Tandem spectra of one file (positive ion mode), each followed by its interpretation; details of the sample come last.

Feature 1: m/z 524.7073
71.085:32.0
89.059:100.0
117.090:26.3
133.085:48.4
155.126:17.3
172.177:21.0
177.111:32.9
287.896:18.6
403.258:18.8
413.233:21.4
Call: Unknown. The spectrum may be mixed. Observed at 3.7 min. Collision energy 35.

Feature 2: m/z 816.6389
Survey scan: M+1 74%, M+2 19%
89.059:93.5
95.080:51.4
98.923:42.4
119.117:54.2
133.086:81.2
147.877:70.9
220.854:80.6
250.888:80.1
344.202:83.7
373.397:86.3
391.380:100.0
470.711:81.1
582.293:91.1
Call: Composition C42H90NO13+; not identified further. This scan alone may not settle the call. Some main peaks are unassigned, so the spectrum may be mixed. Observed at 3.7 min. Collision energy 35.

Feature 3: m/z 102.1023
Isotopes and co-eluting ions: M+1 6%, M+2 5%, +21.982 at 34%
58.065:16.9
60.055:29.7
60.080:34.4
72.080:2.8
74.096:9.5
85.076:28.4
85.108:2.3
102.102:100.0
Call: [M+H]+ of C4H11N3; best candidate, uncertain: 2-propylguanidine, CCCN=C(N)N. Estimated probability 0.52. Observed at 3.7 min. Collision energy 35.
Assigned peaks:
m/z 58.065 C3H8N+
m/z 60.080 C3H10N+
m/z 85.076 C4H9N2+
m/z 102.102 precursor
Chance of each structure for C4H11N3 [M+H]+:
2-propylguanidine, CCCN=C(N)N: 0.52
none of these: 0.48

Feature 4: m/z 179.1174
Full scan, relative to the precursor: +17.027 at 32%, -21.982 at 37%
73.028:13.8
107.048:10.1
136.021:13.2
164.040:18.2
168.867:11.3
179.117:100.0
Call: Composition C10H15N2O+; not identified further. This scan alone may not settle the call. Observed at 3.7 min. Collision energy 35.

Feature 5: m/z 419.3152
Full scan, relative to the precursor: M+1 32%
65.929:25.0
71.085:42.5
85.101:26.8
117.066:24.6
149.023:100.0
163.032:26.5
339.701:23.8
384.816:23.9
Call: Ion C26H43O4+, likely [M+H]+ of C26H42O4; structure open. Estimated probability 0.74. Observed at 3.7 min. Collision energy 35.
Assigned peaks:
m/z 71.085 C5H11+
m/z 85.101 C6H13+
m/z 149.023 C8H5O3+
Chance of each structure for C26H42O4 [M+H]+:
Diisononyl phthalate, CC(C)CCCCCCOC(=O)c1ccccc1C(=O)OCCCCCCC(C)C: 0.18
Octyl decyl phthalate, CCCCCCCCCCOC(=O)c1ccccc1C(=O)OCCCCCCCC: 0.04
none of these: 0.78

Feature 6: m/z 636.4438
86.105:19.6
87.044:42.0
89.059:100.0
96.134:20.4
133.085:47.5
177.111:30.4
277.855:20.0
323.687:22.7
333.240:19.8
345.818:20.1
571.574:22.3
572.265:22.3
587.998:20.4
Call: Candidate ion formulas, none certain: C36H62NO8+ 0.15. The spectrum may be mixed. Observed at 3.7 min. Collision energy 35.

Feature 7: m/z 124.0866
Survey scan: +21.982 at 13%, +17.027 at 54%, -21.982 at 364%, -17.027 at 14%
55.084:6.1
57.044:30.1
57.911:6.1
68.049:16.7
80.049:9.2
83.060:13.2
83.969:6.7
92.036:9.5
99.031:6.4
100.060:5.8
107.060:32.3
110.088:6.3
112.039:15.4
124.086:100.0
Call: Composition C6H10N3+; not identified further. This scan alone may not settle the call. Estimated probability 0.98. Observed at 3.7 min. Collision energy 35.
Assigned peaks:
m/z 57.044 C2H5N2+
m/z 68.049 C4H6N+
m/z 80.049 C5H6N+
m/z 83.060 C4H7N2+
m/z 92.036 C5H4N2+•
m/z 107.060 C6H7N2+
m/z 124.086 precursor

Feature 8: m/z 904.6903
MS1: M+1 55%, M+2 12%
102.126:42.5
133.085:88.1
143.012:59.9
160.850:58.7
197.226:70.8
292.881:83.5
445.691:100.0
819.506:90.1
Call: Tentative composition C46H98NO15+. This scan alone may not settle the call. Some main peaks are unassigned, so the spectrum may be mixed. Observed at 3.7 min. Collision energy 35.

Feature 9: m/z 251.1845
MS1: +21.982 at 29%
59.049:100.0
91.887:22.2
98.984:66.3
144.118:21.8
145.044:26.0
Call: Tentative composition C12H27O5+. Some main peaks are unassigned, so the spectrum may be mixed. Observed at 3.7 min. Collision energy 35.

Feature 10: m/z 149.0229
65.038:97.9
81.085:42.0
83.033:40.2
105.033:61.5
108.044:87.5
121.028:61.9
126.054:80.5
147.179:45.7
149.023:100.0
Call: Composition C8H5O3+; not identified further. Observed at 3.7 min. Collision energy 35.

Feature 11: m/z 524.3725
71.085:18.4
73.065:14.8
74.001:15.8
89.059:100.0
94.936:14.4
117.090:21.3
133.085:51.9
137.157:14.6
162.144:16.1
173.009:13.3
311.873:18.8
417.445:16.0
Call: Not annotated. The spectrum may be mixed. Observed at 3.7 min. Collision energy 35.

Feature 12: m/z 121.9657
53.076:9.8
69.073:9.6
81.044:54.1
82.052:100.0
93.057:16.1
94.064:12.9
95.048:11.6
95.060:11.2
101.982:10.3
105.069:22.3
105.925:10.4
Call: Not annotated. The spectrum may be mixed. Observed at 3.8 min. Collision energy 35.

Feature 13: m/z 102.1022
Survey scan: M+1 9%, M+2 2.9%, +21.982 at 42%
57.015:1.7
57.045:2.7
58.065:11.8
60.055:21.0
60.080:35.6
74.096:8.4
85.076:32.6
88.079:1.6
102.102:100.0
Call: [M+H]+ of C4H11N3; best candidate, uncertain: 2-propylguanidine, CCCN=C(N)N. Estimated probability 0.53. Observed at 3.8 min. Collision energy 35.
Assigned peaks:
m/z 57.045 C2H5N2+
m/z 58.065 C3H8N+
m/z 60.080 C3H10N+
m/z 85.076 C4H9N2+
m/z 102.102 precursor
Chance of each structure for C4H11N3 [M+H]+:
2-propylguanidine, CCCN=C(N)N: 0.53
none of these: 0.47

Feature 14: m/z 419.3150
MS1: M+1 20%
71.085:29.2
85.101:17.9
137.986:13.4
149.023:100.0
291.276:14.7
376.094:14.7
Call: Likely Diisononyl phthalate, CC(C)CCCCCCOC(=O)c1ccccc1C(=O)OCCCCCCC(C)C or a close isomer (C26H42O4, [M+H]+). Estimated probability 0.81. Observed at 3.8 min. Collision energy 35.
Assigned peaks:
m/z 71.085 C5H11+
m/z 85.101 C6H13+
m/z 149.023 C8H5O3+
Chance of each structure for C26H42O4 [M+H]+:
Diisononyl phthalate, CC(C)CCCCCCOC(=O)c1ccccc1C(=O)OCCCCCCC(C)C: 0.20
Bis(3,5,5-trimethylhexyl) phthalate, CC(CCOC(=O)c1ccccc1C(=O)OCCC(C)CC(C)(C)C)CC(C)(C)C: 0.09
bis(2,4-dimethylheptyl) benzene-1,2-dicarboxylate, CCCC(C)CC(C)COC(=O)c1ccccc1C(=O)OCC(C)CC(C)CCC: 0.05
Dinonyl phthalate, CCCCCCCCCOC(=O)c1ccccc1C(=O)OCCCCCCCCC: 0.04
none of these: 0.62

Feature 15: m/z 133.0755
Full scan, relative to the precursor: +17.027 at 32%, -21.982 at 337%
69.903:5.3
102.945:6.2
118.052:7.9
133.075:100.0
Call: Ion C8H9N2+, likely [M+H]+ of C8H8N2; structure open. Observed at 3.8 min. Collision energy 35.

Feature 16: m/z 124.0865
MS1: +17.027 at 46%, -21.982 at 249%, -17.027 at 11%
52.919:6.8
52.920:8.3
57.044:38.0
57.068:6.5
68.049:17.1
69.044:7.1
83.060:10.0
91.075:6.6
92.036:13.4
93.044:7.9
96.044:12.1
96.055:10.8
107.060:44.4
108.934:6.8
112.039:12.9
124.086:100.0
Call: Ion C6H10N3+, likely [M+H]+ of C6H9N3; structure open. Estimated probability 0.86. Observed at 3.8 min. Collision energy 35.
Assigned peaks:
m/z 57.044 C2H5N2+
m/z 68.049 C4H6N+
m/z 69.044 C3H5N2+
m/z 83.060 C4H7N2+
m/z 92.036 C5H4N2+•
m/z 93.044 C5H5N2+
m/z 96.055 C4H6N3+
m/z 107.060 C6H7N2+
m/z 124.086 precursor

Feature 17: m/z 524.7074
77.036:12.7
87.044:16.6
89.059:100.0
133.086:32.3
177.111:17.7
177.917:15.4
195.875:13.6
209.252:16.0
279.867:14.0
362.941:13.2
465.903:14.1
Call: No annotation. The spectrum may be mixed. Observed at 3.8 min. Collision energy 35.

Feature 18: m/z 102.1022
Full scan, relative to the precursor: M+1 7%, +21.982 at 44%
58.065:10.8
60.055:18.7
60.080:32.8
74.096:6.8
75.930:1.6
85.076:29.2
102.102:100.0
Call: [M+H]+ of C4H11N3; best candidate, uncertain: 2-propylguanidine, CCCN=C(N)N. Estimated probability 0.53. Observed at 3.8 min. Collision energy 35.
Assigned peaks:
m/z 58.065 C3H8N+
m/z 60.080 C3H10N+
m/z 85.076 C4H9N2+
m/z 102.102 precursor
Chance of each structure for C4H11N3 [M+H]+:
2-propylguanidine, CCCN=C(N)N: 0.53
none of these: 0.47

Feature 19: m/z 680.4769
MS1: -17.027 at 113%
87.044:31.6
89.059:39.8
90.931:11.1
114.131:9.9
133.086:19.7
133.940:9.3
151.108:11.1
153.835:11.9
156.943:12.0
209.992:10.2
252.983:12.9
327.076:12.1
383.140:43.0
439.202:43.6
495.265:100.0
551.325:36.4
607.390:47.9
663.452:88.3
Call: Ion C42H67NO4P+, likely [M+NH4]+ of C42H63O4P; structure open. Observed at 3.8 min. Collision energy 35.

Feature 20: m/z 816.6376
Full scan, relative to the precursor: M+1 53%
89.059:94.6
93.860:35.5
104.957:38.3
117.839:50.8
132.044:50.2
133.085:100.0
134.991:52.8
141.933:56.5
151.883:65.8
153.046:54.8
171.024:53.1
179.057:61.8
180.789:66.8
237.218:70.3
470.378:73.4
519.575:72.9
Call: Tentative composition C42H90NO13+. This scan alone may not settle the call. Observed at 3.8 min. Collision energy 35.

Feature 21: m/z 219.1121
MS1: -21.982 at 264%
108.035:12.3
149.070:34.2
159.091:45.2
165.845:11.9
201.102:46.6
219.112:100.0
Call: Ion C12H15N2O2+, likely [M+H]+ of C12H14N2O2; structure open. Estimated probability 0.79. Observed at 3.8 min. Collision energy 35.
Assigned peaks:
m/z 149.070 C8H9N2O+
m/z 159.091 C10H11N2+
m/z 201.102 C12H13N2O+
m/z 219.112 precursor

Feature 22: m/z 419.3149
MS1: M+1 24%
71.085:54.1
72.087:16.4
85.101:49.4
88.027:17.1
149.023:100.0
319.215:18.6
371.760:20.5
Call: Ion C26H43O4+, likely [M+H]+ of C26H42O4; structure open. Likely class: Benzene and substituted derivatives. Estimated probability 0.94. Observed at 3.8 min. Collision energy 35.
Assigned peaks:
m/z 71.085 C5H11+
m/z 85.101 C6H13+
m/z 149.023 C8H5O3+
Chance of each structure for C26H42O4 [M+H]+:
Diisononyl phthalate, CC(C)CCCCCCOC(=O)c1ccccc1C(=O)OCCCCCCC(C)C: 0.30
Bis(3,5,5-trimethylhexyl) phthalate, CC(CCOC(=O)c1ccccc1C(=O)OCCC(C)CC(C)(C)C)CC(C)(C)C: 0.05
bis(2,4-dimethylheptyl) benzene-1,2-dicarboxylate, CCCC(C)CC(C)COC(=O)c1ccccc1C(=O)OCC(C)CC(C)CCC: 0.03
none of these: 0.62

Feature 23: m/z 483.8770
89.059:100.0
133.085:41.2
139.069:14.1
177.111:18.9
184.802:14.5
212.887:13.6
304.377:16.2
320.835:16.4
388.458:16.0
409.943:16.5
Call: Unknown. The spectrum may be mixed. Observed at 3.9 min. Collision energy 35.

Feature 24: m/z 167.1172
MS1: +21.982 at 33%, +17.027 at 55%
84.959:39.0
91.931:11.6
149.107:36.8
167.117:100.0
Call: Tentative composition C9H15N2O+. Observed at 3.9 min. Collision energy 35.

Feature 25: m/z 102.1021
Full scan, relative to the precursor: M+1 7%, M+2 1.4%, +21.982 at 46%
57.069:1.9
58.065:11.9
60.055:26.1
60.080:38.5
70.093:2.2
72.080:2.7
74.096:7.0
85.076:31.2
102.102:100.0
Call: [M+H]+ of C4H11N3; best candidate, uncertain: 2-propylguanidine, CCCN=C(N)N. Estimated probability 0.53. Observed at 3.9 min. Collision energy 35.
Assigned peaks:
m/z 58.065 C3H8N+
m/z 60.080 C3H10N+
m/z 85.076 C4H9N2+
m/z 102.102 precursor
Chance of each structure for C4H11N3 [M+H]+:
2-propylguanidine, CCCN=C(N)N: 0.53
none of these: 0.47

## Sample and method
Organism or sample type: Homo sapiens
MS platform: Obitrap ID-X Tribrid
Sample metadata: clinical group: deceased body donor; method: HILIC, positive ESI, metabolomics; decomposition stage: Skeletonised; time: 219 days post-mortem; material: tibial bone
Project: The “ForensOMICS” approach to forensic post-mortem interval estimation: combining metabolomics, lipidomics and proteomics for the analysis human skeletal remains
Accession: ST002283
